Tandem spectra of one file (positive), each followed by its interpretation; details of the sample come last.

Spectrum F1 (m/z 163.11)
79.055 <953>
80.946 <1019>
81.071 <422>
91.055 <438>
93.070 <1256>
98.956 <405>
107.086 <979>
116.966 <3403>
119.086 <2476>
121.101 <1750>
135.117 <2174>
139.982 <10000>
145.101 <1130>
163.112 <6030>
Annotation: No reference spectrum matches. No confident formula. By mass alone: 145.101 C11H13+, 135.117 C10H15+, 121.101 C9H13+, 119.086 C9H11+, 107.086 C8H11+, 93.070 C7H9+. Retention 189 s.

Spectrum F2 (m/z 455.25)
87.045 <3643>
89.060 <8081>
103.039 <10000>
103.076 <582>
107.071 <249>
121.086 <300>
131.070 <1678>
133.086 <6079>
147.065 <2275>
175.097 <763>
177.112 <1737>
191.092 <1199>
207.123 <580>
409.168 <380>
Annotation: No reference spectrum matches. No confident formula. By mass alone: 131.070 C6H11O3+, 103.076 C5H11O2+, 103.039 C4H7O3+, 89.060 C4H9O2+, 87.045 C4H7O2+. Retention 190 s.

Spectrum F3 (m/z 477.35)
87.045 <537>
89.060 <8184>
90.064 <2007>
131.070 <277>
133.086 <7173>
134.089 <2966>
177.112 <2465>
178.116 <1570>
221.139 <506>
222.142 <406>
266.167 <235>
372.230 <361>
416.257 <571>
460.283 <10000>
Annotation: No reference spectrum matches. No confident formula. By mass alone: 89.060 C4H9O2+, 87.045 C4H7O2+. Retention 190 s.

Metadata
Organism or sample type: Homo sapiens
Mass spectrometer: Q Exactive
Sample: method: Q Exactive; material: feces
Title: AMG SeedGrant
Tags: fecal, American gut, uk gut
MassIVE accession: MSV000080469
